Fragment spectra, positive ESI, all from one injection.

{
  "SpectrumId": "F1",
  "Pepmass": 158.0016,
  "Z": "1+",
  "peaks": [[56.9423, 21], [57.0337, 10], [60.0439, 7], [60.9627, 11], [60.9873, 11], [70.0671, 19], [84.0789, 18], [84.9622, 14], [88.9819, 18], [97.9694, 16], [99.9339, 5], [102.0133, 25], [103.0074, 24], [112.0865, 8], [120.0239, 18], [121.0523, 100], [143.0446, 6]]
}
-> Fragments with one fitting formula: 57.0337 C3H5O+. No formula scored well. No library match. Eluted at 5.0 min.

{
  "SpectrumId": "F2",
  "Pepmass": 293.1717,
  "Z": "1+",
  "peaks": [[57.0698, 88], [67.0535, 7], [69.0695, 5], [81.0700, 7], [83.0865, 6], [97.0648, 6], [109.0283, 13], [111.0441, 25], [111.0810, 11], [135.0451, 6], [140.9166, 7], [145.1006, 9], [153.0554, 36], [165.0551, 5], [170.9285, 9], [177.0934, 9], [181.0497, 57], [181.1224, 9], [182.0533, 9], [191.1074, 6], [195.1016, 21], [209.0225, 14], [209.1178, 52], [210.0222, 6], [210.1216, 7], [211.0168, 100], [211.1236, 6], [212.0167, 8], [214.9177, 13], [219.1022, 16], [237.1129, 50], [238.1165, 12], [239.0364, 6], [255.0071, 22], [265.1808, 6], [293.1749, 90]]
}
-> Neutral losses: C4H8 to 237.1129. Fragments with one fitting formula: 111.0810 C7H11O+, 81.0700 C6H9+, 69.0695 C5H9+, 67.0535 C5H7+, 57.0698 C4H9+. No formula scored well. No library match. Eluted at 5.2 min.

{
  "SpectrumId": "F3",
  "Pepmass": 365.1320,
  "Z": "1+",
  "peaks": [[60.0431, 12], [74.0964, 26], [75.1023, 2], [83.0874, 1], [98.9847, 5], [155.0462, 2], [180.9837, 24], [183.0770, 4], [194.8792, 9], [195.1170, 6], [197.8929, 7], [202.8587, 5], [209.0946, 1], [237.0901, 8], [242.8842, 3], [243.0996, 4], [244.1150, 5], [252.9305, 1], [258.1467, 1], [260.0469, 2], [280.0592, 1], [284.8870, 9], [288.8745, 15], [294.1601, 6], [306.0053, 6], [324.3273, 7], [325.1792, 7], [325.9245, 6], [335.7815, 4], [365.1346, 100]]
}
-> Tentative composition C18H25N2O2S2+. This scan alone may not settle the call. Eluted at 5.0 min.

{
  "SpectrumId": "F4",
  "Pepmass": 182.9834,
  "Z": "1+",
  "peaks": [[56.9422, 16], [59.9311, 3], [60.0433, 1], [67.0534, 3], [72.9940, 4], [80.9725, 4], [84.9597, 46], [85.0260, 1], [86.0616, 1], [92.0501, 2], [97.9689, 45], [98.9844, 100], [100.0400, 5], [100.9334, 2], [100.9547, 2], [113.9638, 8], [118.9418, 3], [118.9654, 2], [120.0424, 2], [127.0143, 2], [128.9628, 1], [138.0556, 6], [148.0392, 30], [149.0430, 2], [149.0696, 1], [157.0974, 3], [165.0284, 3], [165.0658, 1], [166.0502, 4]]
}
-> Reads as inorganic or metal-containing ion. Eluted at 5.1 min.

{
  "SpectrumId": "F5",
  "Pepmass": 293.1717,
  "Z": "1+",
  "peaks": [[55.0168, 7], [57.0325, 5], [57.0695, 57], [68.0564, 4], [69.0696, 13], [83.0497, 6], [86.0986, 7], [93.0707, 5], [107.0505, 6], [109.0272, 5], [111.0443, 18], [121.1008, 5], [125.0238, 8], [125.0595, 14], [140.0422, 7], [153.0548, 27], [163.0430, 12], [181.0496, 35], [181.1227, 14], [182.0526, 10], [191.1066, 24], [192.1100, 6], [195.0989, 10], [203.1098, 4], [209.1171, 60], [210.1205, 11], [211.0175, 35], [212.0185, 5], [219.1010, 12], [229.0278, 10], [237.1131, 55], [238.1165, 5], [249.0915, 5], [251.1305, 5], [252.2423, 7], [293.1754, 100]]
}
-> Fragments with one fitting formula: 121.1008 C9H13+, 111.0443 C6H7O2+, 93.0707 C7H9+, 83.0497 C5H7O+, 69.0696 C5H9+, 57.0695 C4H9+. No formula scored well. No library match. Eluted at 5.1 min.

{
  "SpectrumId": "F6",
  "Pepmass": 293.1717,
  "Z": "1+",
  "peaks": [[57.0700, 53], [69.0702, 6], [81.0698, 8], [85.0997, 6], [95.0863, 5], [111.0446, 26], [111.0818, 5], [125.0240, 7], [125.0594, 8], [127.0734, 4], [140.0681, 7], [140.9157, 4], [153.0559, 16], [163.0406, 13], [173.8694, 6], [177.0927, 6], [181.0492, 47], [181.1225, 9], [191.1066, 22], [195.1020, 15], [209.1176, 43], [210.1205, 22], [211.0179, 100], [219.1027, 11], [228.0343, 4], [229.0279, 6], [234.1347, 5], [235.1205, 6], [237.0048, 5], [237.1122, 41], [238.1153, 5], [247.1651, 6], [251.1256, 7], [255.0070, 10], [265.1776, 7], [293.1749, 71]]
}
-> Neutral losses: C4H8 to 237.1122. Fragments with one fitting formula: 111.0446 C6H7O2+, 95.0863 C7H11+, 81.0698 C6H9+, 69.0702 C5H9+, 57.0700 C4H9+. No formula scored well. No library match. Eluted at 5.3 min.

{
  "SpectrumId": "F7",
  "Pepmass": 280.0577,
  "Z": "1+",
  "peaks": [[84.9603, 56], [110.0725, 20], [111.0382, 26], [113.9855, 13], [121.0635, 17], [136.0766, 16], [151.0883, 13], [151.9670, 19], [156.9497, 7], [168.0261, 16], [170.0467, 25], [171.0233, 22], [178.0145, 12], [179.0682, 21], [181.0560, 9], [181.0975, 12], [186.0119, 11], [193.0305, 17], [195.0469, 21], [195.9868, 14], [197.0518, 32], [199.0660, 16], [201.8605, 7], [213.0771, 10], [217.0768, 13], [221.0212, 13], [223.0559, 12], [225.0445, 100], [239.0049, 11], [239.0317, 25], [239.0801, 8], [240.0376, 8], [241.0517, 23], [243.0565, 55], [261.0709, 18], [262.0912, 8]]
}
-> Fragments with one fitting formula: 136.0766 C8H10NO+. Commonly read as 136.0766 (tyrosine immonium), though other structures fit. No formula scored well. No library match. Eluted at 5.3 min.

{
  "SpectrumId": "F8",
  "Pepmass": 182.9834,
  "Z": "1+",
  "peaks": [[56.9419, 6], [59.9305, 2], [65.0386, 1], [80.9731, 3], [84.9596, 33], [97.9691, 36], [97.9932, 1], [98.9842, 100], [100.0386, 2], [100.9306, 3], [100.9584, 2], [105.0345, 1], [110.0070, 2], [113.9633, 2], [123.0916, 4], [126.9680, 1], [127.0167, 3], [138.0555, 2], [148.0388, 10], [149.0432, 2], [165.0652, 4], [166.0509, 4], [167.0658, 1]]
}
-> Reads as inorganic or metal-containing ion. Eluted at 5.0 min.

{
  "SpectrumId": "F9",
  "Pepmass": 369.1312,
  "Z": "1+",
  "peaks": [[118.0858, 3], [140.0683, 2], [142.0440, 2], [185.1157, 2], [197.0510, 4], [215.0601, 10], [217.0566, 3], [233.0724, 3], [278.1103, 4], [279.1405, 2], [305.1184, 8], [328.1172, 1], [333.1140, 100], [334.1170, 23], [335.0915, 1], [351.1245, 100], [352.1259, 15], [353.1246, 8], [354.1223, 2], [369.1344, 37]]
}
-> Neutral losses: H2O to 351.1245, 2 H2O to 333.1140. No formula scored well. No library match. Eluted at 5.3 min.

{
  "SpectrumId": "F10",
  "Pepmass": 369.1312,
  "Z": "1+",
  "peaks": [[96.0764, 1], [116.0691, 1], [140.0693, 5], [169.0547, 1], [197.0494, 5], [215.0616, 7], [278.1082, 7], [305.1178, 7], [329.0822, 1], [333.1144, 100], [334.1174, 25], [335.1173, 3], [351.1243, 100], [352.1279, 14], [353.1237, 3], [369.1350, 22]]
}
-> Neutral losses: H2O to 351.1243, 2 H2O to 333.1144. Candidate ion formulas, none certain: C19H18FN4O3+ (score 0.44, explains 78%). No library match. Eluted at 5.2 min.

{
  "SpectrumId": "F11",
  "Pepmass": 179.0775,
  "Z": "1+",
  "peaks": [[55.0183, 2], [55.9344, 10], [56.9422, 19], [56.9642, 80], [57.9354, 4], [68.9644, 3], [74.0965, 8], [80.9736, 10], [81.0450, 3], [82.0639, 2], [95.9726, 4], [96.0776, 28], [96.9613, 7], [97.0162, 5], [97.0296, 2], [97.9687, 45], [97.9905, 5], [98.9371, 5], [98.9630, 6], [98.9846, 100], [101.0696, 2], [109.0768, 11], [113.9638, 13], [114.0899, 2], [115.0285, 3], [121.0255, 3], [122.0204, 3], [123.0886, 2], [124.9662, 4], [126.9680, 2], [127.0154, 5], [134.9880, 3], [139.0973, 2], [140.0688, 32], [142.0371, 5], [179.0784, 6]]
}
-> No formula scored well. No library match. Eluted at 5.3 min.

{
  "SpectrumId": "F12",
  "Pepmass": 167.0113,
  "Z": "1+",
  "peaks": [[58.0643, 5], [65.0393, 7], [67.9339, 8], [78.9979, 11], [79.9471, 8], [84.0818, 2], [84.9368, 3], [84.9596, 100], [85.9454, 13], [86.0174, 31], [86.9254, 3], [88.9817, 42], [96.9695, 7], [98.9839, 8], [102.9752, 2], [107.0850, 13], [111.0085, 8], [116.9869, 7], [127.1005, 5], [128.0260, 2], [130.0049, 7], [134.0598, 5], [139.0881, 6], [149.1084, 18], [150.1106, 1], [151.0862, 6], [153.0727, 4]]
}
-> Reads as inorganic or metal-containing ion. Eluted at 5.3 min.

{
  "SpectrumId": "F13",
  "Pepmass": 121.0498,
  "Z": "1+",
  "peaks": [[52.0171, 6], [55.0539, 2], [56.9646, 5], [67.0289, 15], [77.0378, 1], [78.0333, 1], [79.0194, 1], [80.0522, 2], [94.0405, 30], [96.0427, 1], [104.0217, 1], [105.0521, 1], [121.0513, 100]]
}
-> [M+H]+ of C5H4N4; best candidate, uncertain: Purine, c1ncc2nc[nH]c2n1. Eluted at 5.3 min.
Structure candidates for C5H4N4 [M+H]+, most likely first: Purine, c1ncc2nc[nH]c2n1, p=0.70; 2,4,7,8-tetrazabicyclo[4.2.1]nona-1(8),2,4,6(9)-tetraene, C1=NC=Nc2cc1[nH]n2, p=0.03; none of these, p=0.27
Peaks: 67.0289 = C3H3N2+ (C2H2N2 lost); 94.0405 = C4H4N3+ (HCN lost); 121.0513 = C5H5N4+ (precursor)

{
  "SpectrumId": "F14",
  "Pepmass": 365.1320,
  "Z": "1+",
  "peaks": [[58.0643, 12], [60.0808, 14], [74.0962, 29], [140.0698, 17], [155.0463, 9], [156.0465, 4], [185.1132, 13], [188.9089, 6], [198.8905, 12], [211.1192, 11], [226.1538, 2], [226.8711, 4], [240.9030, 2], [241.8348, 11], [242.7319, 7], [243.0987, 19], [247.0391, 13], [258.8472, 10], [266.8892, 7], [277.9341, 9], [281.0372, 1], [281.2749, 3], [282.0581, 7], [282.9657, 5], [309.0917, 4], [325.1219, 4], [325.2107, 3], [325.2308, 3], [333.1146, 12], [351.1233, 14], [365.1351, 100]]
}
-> Fragments with one fitting formula: 74.0962 C4H12N+, 60.0808 C3H10N+. No formula scored well. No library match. Eluted at 5.3 min.

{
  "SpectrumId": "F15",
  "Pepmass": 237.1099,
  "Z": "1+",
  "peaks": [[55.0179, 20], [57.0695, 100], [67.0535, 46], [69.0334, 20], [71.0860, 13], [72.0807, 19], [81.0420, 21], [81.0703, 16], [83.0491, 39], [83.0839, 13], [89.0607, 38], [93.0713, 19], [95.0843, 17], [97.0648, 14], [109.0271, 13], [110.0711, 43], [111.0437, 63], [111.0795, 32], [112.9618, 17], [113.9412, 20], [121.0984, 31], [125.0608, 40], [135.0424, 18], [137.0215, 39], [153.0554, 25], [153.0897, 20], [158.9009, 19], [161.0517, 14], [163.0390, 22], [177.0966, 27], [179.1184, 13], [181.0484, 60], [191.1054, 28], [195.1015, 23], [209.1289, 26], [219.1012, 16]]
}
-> Composition C13H17O4+; not identified further. Eluted at 5.0 min.

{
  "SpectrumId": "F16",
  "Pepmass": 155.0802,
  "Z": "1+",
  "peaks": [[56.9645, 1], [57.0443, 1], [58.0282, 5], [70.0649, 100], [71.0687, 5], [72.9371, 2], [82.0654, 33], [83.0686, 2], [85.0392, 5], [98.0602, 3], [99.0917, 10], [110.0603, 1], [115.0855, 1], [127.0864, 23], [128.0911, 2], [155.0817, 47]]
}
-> Likely Cyclo-prolylglycine, O=C1NCC(=O)N2CCCC12 or a close isomer (C7H10N2O2, [M+H]+). Eluted at 5.3 min.
Structure candidates for C7H10N2O2 [M+H]+, most likely first: Cyclo-prolylglycine, O=C1NCC(=O)N2CCCC12, p=0.90; none of these, p=0.10
Peaks: 58.0282 = C2H4NO+ (C5H7NO lost); 70.0649 = C4H8N+ (C3H3NO2 lost); 82.0654 = C5H8N+ (C2H3NO2 lost); 85.0392 = C3H5N2O+ (C4H6O lost); 99.0917 = C5H11N2+ (C2O2 lost); 127.0864 = C6H11N2O+ (CO lost); 155.0817 = C7H11N2O2+ (precursor)

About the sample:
Organism or sample type: Streptomyces sp.
Material: culture broth
Strain: CBMAI 2043
Study: Endophytic Streptomyces sp. CBMAI 2043
